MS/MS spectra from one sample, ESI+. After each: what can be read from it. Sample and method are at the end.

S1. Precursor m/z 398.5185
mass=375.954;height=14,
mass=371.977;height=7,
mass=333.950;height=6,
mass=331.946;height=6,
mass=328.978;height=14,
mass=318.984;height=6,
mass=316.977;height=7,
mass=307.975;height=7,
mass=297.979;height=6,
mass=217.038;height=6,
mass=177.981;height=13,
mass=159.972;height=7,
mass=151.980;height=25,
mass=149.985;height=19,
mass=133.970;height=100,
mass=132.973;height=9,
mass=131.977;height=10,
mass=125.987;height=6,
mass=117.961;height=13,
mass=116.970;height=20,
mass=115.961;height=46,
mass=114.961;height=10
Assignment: Reads as inorganic or metal-containing ion. (p = 0.65). RT 13.5 min.

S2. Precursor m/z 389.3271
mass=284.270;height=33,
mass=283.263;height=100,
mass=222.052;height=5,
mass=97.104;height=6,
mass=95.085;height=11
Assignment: [M+H]+ of C22H44O5; probably 2-[2-(2-hydroxyethoxy)ethoxy]ethyl hexadecanoate, CCCCCCCCCCCCCCCC(=O)OCCOCCOCCO or a near isomer. Class: Fatty Acyls. (p = 0.76). RT 8.8 min.
Possible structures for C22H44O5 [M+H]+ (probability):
  2-[2-(2-hydroxyethoxy)ethoxy]ethyl hexadecanoate, CCCCCCCCCCCCCCCC(=O)OCCOCCOCCO 0.76
  other 0.24
Peak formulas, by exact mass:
  283.263: C18H35O2+
  95.085: C7H11+

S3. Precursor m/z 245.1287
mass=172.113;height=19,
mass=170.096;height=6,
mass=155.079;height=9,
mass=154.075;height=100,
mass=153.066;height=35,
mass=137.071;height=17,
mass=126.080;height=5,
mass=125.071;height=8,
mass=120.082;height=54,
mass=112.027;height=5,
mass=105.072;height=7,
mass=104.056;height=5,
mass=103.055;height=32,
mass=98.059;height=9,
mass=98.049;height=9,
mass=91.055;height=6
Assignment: Ion formula probably C14H17N2O2+. May be an in-source fragment. (p = 0.67). RT 3.2 min.
Peak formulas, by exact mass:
  170.096: C12H12N+ (C2H5NO2 lost)
  154.075: C7H10N2O2+•
  153.066: C7H9N2O2+ (C7H8 lost)
  137.071: C7H9N2O+
  125.071: C6H9N2O+
  103.055: C8H7+
  98.059: C5H8NO+
  91.055: C7H7+

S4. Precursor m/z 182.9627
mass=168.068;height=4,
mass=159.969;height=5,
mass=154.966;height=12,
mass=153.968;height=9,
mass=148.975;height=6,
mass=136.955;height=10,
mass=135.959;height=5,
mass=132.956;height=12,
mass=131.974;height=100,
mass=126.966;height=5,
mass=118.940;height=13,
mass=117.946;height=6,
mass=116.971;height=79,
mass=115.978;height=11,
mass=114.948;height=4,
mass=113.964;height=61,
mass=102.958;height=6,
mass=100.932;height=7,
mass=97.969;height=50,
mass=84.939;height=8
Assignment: Reads as inorganic or metal-containing ion. (p = 0.65). RT 13.3 min.

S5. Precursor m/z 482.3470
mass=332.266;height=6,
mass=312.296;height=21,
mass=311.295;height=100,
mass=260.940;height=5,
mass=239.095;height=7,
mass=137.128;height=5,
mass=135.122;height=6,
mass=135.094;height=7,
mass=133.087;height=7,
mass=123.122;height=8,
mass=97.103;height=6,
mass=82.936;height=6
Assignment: Ranked ion formulas (unconfirmed): C27H48NO6+ 0.09. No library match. RT 9.1 min.

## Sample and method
Instrument: maXis
This injection: time: 0 h; setting: bioreactor; treatment: Cholic acid
Project: Bile Acid Bioreactor Samples
Keywords: Bile Acids
